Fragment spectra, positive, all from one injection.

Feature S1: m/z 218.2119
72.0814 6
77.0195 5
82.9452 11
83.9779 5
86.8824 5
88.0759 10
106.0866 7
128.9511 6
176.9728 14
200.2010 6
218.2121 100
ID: Composition C12H28NO2+; not identified further. RT 2.1 min.

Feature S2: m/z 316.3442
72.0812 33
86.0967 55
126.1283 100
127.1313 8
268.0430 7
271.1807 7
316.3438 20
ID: Low-mass fragments fit 86.0967 C5H12N+, 72.0812 C4H10N+. Often a marker: 86.0967 (leucine or isoleucine immonium); isomers are possible. No formula scored well. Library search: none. RT 2.4 min.

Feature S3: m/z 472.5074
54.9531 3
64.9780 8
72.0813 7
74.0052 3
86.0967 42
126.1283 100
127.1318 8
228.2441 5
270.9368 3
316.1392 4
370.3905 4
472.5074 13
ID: Likely formula C26H61N7 ([M+H]+, ion C26H62N7+). RT 2.4 min.
Chance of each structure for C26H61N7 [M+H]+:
- CNCCCCNCCCCNCCCCNCCCCNCCCCNCCCCNC (in silico): 21%
- something else: 79%
Peaks:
- 472.5074: C26H62N7+ (precursor)
- 370.3905: C21H48N5+ (loss of C5H14N2)
- 228.2441: C13H30N3+
- 126.1283: C8H16N+
- 86.0967: C5H12N+
- 72.0813: C4H10N+

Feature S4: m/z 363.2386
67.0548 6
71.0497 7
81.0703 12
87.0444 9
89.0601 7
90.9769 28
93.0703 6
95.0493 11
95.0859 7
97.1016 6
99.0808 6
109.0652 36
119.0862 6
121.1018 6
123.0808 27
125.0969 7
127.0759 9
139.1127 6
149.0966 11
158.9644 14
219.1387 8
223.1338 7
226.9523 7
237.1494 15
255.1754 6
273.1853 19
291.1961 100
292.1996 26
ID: Likely formula C18H34O7 ([M+H]+, ion C18H35O7+). RT 2.8 min.
Peaks:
- 291.1961: C18H27O3+ (loss of H8O4)
- 273.1853: C18H25O2+ (loss of H10O5)
- 149.0966: C10H13O+
- 139.1127: C9H15O+
- 127.0759: C7H11O2+
- 125.0969: C8H13O+
- 123.0808: C8H11O+
- 121.1018: C9H13+
- 119.0862: C9H11+
- 109.0652: C7H9O+
- 99.0808: C6H11O+
- 97.1016: C7H13+
- 95.0859: C7H11+
- 95.0493: C6H7O+
- 93.0703: C7H9+
- 89.0601: C4H9O2+
- 87.0444: C4H7O2+
- 81.0703: C6H9+
- 71.0497: C4H7O+
- 67.0548: C5H7+

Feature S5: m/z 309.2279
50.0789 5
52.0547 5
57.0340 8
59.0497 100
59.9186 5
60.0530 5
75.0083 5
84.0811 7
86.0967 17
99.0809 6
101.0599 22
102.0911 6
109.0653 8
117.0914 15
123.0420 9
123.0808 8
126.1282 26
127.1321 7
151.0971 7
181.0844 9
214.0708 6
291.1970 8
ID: Low-mass fragments fit 151.0971 C6H15O4+, 126.1282 C8H16N+, 117.0914 C6H13O2+, 109.0653 C7H9O+, 101.0599 C5H9O2+, 99.0809 C6H11O+, 86.0967 C5H12N+, 84.0811 C5H10N+, 59.0497 C3H7O+, 57.0340 C3H5O+. Often a marker: 86.0967 (leucine or isoleucine immonium); isomers are possible. No formula scored well. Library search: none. RT 3.0 min.

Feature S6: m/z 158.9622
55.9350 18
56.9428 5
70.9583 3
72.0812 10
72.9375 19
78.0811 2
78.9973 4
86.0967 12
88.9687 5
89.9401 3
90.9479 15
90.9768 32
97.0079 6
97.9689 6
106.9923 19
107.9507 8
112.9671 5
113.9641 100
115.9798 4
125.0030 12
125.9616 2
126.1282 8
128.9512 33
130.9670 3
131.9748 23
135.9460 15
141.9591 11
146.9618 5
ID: Reads as inorganic or metal-containing ion. RT 3.0 min.

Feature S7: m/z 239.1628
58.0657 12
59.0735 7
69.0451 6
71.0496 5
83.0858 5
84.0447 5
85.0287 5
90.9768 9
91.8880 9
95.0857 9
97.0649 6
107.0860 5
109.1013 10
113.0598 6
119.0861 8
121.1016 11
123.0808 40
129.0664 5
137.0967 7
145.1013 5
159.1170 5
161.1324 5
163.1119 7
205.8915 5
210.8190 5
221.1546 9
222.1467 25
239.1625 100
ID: Low-mass fragments fit 161.1324 C12H17+, 137.0967 C9H13O+, 123.0808 C8H11O+, 121.1016 C9H13+, 119.0861 C9H11+, 109.1013 C8H13+, 107.0860 C8H11+, 97.0649 C6H9O+, 95.0857 C7H11+, 85.0287 C4H5O2+, 83.0858 C6H11+, 71.0496 C4H7O+, 58.0657 C3H8N+. No formula scored well. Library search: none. RT 3.0 min.

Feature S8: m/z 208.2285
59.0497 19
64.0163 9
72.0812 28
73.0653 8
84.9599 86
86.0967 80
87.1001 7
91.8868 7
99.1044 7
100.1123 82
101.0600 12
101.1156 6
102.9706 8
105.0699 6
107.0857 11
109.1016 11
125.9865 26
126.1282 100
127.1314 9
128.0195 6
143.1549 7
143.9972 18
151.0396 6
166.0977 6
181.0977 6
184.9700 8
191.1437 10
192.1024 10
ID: No formula scored well. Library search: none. RT 3.1 min.

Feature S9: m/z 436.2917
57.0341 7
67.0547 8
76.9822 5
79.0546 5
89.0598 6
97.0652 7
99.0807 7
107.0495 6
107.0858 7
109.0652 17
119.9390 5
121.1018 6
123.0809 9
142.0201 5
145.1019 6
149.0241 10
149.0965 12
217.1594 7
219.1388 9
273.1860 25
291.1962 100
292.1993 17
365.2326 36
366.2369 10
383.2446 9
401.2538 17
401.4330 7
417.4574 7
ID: Tentative composition C21H42NO8+. RT 3.2 min.
Chance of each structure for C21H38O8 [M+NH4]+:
- erythronolide A, CCC1OC(=O)C(C)C(O)C(C)C(O)C(C)(O)CC(C)C(=O)C(C)C(O)C1(C)O: 21%
- something else: 79%
Peaks:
- 401.2538: C21H37O7+ (loss of H2O + NH3)
- 383.2446: C21H35O6+ (loss of 2 H2O + NH3)
- 365.2326: C21H33O5+ (loss of H9NO3)
- 291.1962: C18H27O3+ (loss of C3H15NO5)
- 273.1860: C18H25O2+ (loss of C3H17NO6)
- 219.1388: C14H19O2+
- 217.1594: C15H21O+
- 149.0965: C10H13O+
- 149.0241: C8H5O3+
- 145.1019: C11H13+
- 123.0809: C8H11O+
- 121.1018: C9H13+
- 109.0652: C7H9O+
- 107.0858: C8H11+
- 107.0495: C7H7O+
- 99.0807: C6H11O+
- 97.0652: C6H9O+
- 89.0598: C4H9O2+
- 79.0546: C6H7+
- 67.0547: C5H7+
- 57.0341: C3H5O+

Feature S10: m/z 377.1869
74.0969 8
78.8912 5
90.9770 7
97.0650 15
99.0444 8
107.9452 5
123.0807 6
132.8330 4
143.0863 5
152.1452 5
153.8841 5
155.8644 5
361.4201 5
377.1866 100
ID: Tentative composition C23H25N2O3+. RT 3.2 min.
Peaks:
- 377.1866: C23H25N2O3+ (precursor)
- 143.0863: C11H11+
- 123.0807: C8H11O+
- 99.0444: C5H7O2+
- 97.0650: C6H9O+
- 74.0969: C4H12N+

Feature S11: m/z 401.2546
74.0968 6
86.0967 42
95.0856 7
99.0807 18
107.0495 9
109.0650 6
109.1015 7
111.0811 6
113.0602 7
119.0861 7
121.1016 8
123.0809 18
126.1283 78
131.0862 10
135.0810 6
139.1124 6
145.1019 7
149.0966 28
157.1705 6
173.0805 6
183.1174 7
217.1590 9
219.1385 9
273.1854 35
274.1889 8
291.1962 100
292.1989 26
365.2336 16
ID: Precursor loses 2 H2O to 365.2336. Low-mass fragments fit 157.1705 C9H21N2+, 149.0966 C10H13O+, 145.1019 C11H13+, 139.1124 C9H15O+, 135.0810 C9H11O+, 131.0862 C10H11+, 126.1283 C8H16N+, 123.0809 C8H11O+, 121.1016 C9H13+, 119.0861 C9H11+, 113.0602 C6H9O2+, 111.0811 C7H11O+, 109.1015 C8H13+, 109.0650 C7H9O+, 107.0495 C7H7O+, 99.0807 C6H11O+, 95.0856 C7H11+, 86.0967 C5H12N+, 74.0968 C4H12N+. Often a marker: 86.0967 (leucine or isoleucine immonium); isomers are possible. No formula scored well. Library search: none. RT 3.4 min.

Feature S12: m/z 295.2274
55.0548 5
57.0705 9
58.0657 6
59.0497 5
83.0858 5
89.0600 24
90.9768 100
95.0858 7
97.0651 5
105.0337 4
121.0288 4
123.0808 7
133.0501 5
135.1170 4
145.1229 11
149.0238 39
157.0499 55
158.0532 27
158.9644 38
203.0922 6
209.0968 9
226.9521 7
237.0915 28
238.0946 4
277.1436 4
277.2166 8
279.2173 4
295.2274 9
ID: Tentative composition C18H31O3+. Some main peaks are unassigned, so the spectrum may be mixed. RT 3.6 min.

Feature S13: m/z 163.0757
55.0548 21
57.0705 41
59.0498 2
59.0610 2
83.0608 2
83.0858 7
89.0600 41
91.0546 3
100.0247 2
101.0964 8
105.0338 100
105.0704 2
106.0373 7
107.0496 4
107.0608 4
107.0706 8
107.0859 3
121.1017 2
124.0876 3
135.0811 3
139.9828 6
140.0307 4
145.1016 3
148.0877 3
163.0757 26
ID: Composition C10H11O2+; not identified further. This scan alone may not settle the call. RT 3.7 min.
Chance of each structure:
- 3-hydroxypropyl benzoate, O=C(OCCCO)c1ccccc1 as [M+H-H2O]+: 4%
- Benzoylacetone, CC(=O)CC(=O)c1ccccc1 as [M+H]+: 4%
- Allyl benzoate, C=CCOC(=O)c1ccccc1 as [M+H]+: 3%
- something else: 89%
Peaks:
- 163.0757: C10H11O2+ (precursor)
- 107.0496: C7H7O+ (loss of C3H4O)
- 105.0338: C7H5O+ (loss of C3H6O)
- 55.0548: C4H7+ (loss of C6H4O2)

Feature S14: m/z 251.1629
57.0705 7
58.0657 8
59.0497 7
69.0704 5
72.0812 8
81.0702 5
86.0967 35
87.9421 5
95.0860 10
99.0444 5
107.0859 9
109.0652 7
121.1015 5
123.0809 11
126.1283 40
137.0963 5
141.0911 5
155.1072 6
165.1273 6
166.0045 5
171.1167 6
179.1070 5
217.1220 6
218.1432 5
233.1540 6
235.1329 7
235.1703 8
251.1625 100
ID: Low-mass fragments fit 155.1072 C9H15O2+, 137.0963 C9H13O+, 126.1283 C8H16N+, 123.0809 C8H11O+, 121.1015 C9H13+, 109.0652 C7H9O+, 107.0859 C8H11+, 99.0444 C5H7O2+, 95.0860 C7H11+, 86.0967 C5H12N+, 81.0702 C6H9+, 72.0812 C4H10N+, 69.0704 C5H9+, 59.0497 C3H7O+, 58.0657 C3H8N+, 57.0705 C4H9+. Often a marker: 86.0967 (leucine or isoleucine immonium); isomers are possible. No formula scored well. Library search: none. RT 3.7 min.

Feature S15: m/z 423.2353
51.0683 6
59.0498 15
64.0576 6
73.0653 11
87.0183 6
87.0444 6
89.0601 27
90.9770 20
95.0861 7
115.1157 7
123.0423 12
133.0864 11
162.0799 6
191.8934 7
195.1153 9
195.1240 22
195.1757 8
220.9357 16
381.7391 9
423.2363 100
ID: Low-mass fragments fit 133.0864 C6H13O3+, 95.0861 C7H11+, 89.0601 C4H9O2+, 87.0444 C4H7O2+, 73.0653 C4H9O+, 59.0498 C3H7O+. Often a marker: 133.0864 (polyethylene glycol unit), 89.0601 (polyethylene glycol unit); isomers are possible. No formula scored well. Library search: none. RT 3.7 min.

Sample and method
Instrument: Q Exactive
Study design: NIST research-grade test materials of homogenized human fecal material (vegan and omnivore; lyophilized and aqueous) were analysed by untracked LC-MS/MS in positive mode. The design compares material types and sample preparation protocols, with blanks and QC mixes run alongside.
Run details: run type: blank; method: Q Exactive, C18 reverse phase, positive mode
Project: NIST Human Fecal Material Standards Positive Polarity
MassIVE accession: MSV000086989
